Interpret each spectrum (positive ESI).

{"title": "S1", "precursorMz": 435.2588, "mz_values": [56.0502,70.0656,72.0813,84.0448,84.0813,86.0968,120.0813,129.1021,147.1121,185.1649,186.1686,199.1069,204.1343,213.1594,227.1020,301.1486,318.1768,329.1822,329.6836,340.1849,426.7692,431.2603], "intensity_values": [0.04,0.58,0.50,0.05,0.16,1.00,0.07,0.14,0.05,0.69,0.06,0.14,0.07,0.17,0.16,0.05,0.08,0.61,0.20,0.04,0.04,0.13], "label": ["C3H6N+","C4H8N+","C4H10N+","C4H6NO+","C5H10N+","C5H12N+","C8H10N+","C6H13N2O+","C6H15N2O2+","C10H21N2O+","","","C8H18N3O3+","C11H21N2O2+","C10H15N2O4+","","","C14H25N4O5+","","","",""]}
Best ion formula, uncertain: C22H35N4O5+. This spectrum alone may not be enough to confirm it. (p = 0.70). Observed at 9.8 min.

{"title": "S2", "precursorMz": 424.2075, "mz_values": [56.0501,60.0450,70.0656,72.0814,84.0448,84.0814,86.0968,88.0395,102.0553,104.0530,110.0717,120.0809,129.1022,132.1019,136.0756,175.1195,217.0827,247.1077,248.1139,265.1178,266.1208,275.1025,293.1130,295.1646], "intensity_values": [0.05,0.04,0.12,0.15,0.08,0.06,1.00,0.07,0.09,0.06,0.13,0.09,0.07,0.73,0.36,0.05,0.05,0.47,0.05,0.58,0.06,0.16,0.09,0.07], "label": ["C3H6N+","C2H6NO+","C4H8N+","C4H10N+","C4H6NO+","C5H10N+","C5H12N+","C3H6NO2+","C4H8NO2+","","C5H8N3+","C8H10N+","C6H13N2O+","C6H14NO2+","C8H10NO+","","C8H13N2O5+","C13H15N2O3+","","C13H17N2O4+","","C14H15N2O4+","C14H17N2O5+","C15H23N2O4+"]}
[M+H]+ of C20H29N3O7; a weak lead is Glu-Leu-Tyr, CC(C)CC(NC(=O)C(N)CCC(=O)O)C(=O)NC(Cc1ccc(O)cc1)C(=O)O or something close to it. Likely class: Polypeptides. (p = 0.52). Observed at 9.8 min.

{"title": "S3", "precursorMz": 330.2389, "mz_values": [65.8876,70.0657,72.0813,84.0811,86.0968,118.0861,129.1022,170.0605,185.1648,186.1685,213.1600,214.1635,231.1704], "intensity_values": [0.19,0.09,0.62,0.07,0.77,0.05,0.06,0.05,1.00,0.08,0.51,0.05,0.20], "label": ["","C4H8N+","C4H10N+","C5H10N+","C5H12N+","C5H12NO2+","C6H13N2O+","C11H8NO+","C10H21N2O+","","C11H21N2O2+","","C11H23N2O3+ (C5H9NO lost)"]}
Ion C16H32N3O4+, likely [M+H]+ of C16H31N3O4; structure open. (p = 0.98). Observed at 9.9 min.
Candidates for C16H31N3O4 [M+H]+, with the chance of each: Leu-Val-Val, CC(C)CC(N)C(=O)NC(C(=O)NC(C(=O)O)C(C)C)C(C)C: 0.11; Ile-Val-Val, CCC(C)C(N)C(=O)NC(C(=O)NC(C(=O)O)C(C)C)C(C)C: 0.05; Val-Ile-Val, CCC(C)C(NC(=O)C(N)C(C)C)C(=O)NC(C(=O)O)C(C)C: 0.05; Val-Leu-Val, CC(C)CC(NC(=O)C(N)C(C)C)C(=O)NC(C(=O)O)C(C)C: 0.03; not listed: 0.76

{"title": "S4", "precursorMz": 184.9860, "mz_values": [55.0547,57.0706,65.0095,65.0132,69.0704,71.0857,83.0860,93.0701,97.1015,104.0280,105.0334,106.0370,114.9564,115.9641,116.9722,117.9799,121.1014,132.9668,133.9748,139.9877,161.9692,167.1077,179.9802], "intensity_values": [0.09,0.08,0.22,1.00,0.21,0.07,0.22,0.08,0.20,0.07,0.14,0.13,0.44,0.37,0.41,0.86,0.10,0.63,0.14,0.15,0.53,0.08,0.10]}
Likely inorganic or metal-containing ion. (p = 0.80). Observed at 9.8 min.

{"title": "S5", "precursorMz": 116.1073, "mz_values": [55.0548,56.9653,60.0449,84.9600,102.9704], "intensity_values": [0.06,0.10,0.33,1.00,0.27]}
Best ion formula, uncertain: C6H14NO+. Some main peaks are unassigned, so the spectrum may be mixed. Observed at 9.8 min.

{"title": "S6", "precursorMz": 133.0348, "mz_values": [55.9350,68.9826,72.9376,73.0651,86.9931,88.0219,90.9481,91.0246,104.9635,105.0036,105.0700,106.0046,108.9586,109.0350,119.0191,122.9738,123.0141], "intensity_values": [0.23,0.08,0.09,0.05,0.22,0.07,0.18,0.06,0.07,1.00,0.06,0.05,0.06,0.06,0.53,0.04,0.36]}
Reads as magnesium adduct ion (MgC3H9O4+). (p = 0.97). Observed at 9.9 min.

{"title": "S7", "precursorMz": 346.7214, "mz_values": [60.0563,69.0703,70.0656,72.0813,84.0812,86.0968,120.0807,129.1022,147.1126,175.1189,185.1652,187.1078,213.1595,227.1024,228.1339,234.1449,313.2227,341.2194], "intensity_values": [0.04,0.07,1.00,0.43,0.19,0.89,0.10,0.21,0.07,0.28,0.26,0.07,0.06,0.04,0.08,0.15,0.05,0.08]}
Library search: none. Formula: undetermined. Small ions: 129.1022 C6H13N2O+, 120.0807 C8H10N+, 86.0968 C5H12N+, 84.0812 C5H10N+, 72.0813 C4H10N+, 70.0656 C4H8N+, 69.0703 C5H9+. Often a marker: 86.0968 (leucine or isoleucine immonium), 84.0812 (lysine or pipecolate immonium), 70.0656 (proline immonium); isomers are possible. Observed at 9.7 min.

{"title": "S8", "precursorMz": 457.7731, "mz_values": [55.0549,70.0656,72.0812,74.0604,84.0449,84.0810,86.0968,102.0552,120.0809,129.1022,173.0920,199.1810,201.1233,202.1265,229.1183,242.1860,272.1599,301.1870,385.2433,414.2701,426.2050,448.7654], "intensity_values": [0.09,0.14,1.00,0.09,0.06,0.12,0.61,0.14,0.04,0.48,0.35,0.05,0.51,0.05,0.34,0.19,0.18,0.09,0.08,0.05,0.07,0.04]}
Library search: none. Formula: undetermined. Small ions: 173.0920 C7H13N2O3+, 129.1022 C6H13N2O+, 102.0552 C4H8NO2+, 86.0968 C5H12N+, 84.0810 C5H10N+, 84.0449 C4H6NO+, 74.0604 C3H8NO+, 72.0812 C4H10N+, 70.0656 C4H8N+, 55.0549 C4H7+. Often a marker: 86.0968 (leucine or isoleucine immonium); isomers are possible. Observed at 9.8 min.

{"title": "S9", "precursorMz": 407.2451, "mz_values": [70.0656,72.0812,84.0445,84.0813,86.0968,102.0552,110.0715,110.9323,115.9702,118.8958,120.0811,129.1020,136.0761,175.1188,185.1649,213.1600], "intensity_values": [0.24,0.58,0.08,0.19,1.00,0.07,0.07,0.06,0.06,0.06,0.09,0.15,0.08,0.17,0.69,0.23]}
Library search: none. Tentative formulas, best first: C24H31N4O2+ (90% of fragment height). Small ions: 136.0761 C8H10NO+, 120.0811 C8H10N+, 110.0715 C5H8N3+, 102.0552 C4H8NO2+, 86.0968 C5H12N+, 84.0813 C5H10N+, 84.0445 C4H6NO+, 72.0812 C4H10N+, 70.0656 C4H8N+. Often a marker: 86.0968 (leucine or isoleucine immonium), 84.0813 (lysine or pipecolate immonium), 70.0656 (proline immonium); isomers are possible. Observed at 9.7 min.

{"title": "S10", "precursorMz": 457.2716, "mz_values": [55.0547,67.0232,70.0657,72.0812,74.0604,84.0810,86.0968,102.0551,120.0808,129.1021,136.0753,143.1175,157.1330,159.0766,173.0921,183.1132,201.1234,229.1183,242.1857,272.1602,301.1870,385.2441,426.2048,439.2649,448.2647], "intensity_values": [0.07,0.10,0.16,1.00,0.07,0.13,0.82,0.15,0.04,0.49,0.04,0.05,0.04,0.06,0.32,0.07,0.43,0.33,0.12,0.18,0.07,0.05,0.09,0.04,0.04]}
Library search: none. Formula: undetermined. Small ions: 173.0921 C7H13N2O3+, 159.0766 C6H11N2O3+, 129.1021 C6H13N2O+, 102.0551 C4H8NO2+, 86.0968 C5H12N+, 84.0810 C5H10N+, 74.0604 C3H8NO+, 72.0812 C4H10N+, 70.0657 C4H8N+, 55.0547 C4H7+. Often a marker: 86.0968 (leucine or isoleucine immonium), 70.0657 (proline immonium); isomers are possible. Observed at 9.8 min.

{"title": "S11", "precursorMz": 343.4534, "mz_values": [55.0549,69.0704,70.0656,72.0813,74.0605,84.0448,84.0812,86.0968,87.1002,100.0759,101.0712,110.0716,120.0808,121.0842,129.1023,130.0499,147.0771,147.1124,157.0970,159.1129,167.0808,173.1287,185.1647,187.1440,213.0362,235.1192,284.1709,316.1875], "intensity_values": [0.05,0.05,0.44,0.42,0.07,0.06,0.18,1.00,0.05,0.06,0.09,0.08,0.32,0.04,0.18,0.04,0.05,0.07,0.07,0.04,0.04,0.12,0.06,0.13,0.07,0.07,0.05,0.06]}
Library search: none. Formula: undetermined. Small ions: 129.1023 C6H13N2O+, 120.0808 C8H10N+, 110.0716 C5H8N3+, 101.0712 C4H9N2O+, 100.0759 C5H10NO+, 86.0968 C5H12N+, 84.0812 C5H10N+, 84.0448 C4H6NO+, 74.0605 C3H8NO+, 72.0813 C4H10N+, 70.0656 C4H8N+, 69.0704 C5H9+. Often a marker: 120.0808 (phenylalanine immonium), 86.0968 (leucine or isoleucine immonium), 84.0812 (lysine or pipecolate immonium); isomers are possible. Observed at 9.8 min.

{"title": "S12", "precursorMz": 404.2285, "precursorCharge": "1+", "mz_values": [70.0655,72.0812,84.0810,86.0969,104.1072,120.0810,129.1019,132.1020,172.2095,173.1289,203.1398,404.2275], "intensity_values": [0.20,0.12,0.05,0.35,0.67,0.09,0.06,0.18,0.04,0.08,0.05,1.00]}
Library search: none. Formula: undetermined. Small ions: 173.1289 C8H17N2O2+, 132.1020 C6H14NO2+, 120.0810 C8H10N+, 104.1072 C5H14NO+, 86.0969 C5H12N+, 84.0810 C5H10N+, 72.0812 C4H10N+, 70.0655 C4H8N+. Often a marker: 104.1072 (choline), 86.0969 (leucine or isoleucine immonium), 70.0655 (proline immonium); isomers are possible. Observed at 9.9 min.

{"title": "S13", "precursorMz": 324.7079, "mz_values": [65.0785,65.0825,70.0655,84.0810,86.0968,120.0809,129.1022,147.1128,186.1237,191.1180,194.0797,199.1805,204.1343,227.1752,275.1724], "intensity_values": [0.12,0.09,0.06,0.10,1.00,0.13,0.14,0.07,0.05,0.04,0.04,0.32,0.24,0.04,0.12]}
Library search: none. Formula: undetermined. Small ions: 120.0809 C8H10N+, 86.0968 C5H12N+, 84.0810 C5H10N+, 70.0655 C4H8N+. Often a marker: 86.0968 (leucine or isoleucine immonium); isomers are possible. Observed at 9.9 min.

{"title": "S14", "precursorMz": 336.1917, "mz_values": [70.0656,72.0813,86.0968,110.0711,118.0867,120.0809,121.0840,129.1021,136.0759,137.0787,143.1177,147.1127,157.1333,191.1178,192.1207,219.1130,265.1552], "intensity_values": [0.05,0.14,0.47,0.07,0.05,0.94,0.06,0.05,0.17,0.05,0.04,0.05,0.07,1.00,0.10,0.33,0.11], "label": ["C4H8N+","C4H10N+","C5H12N+","C5H8N3+","C5H12NO2+","C8H10N+","","C6H13N2O+","C8H10NO+","","C7H15N2O+","C6H15N2O2+","C8H17N2O+","C11H15N2O+","","C12H15N2O2+","C14H21N2O3+ (C3H5NO lost)"]}
[M+H]+ of C17H25N3O4; a weak lead is Ala-Phe-Val, CC(N)C(=O)NC(Cc1ccccc1)C(=O)NC(C(=O)O)C(C)C or something close to it. (p = 0.52). Observed at 9.7 min.

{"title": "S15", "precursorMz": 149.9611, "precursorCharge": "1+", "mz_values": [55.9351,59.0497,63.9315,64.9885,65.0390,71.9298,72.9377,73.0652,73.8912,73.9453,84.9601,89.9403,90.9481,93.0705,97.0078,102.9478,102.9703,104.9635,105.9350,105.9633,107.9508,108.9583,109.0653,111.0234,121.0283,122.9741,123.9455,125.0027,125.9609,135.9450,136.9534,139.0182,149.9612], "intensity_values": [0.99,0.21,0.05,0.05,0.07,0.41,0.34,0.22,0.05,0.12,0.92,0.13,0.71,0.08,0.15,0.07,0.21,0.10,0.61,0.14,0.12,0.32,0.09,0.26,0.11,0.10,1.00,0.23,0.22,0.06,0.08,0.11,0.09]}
Likely inorganic or metal-containing ion. (p = 0.80). Observed at 9.6 min.

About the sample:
Organism or sample type: Pavona decussata
Instrument: ThermoTM Q-ExactiveTM mass spectrometer
Preparation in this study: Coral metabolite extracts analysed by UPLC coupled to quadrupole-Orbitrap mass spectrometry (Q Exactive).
Material: coral
Dataset: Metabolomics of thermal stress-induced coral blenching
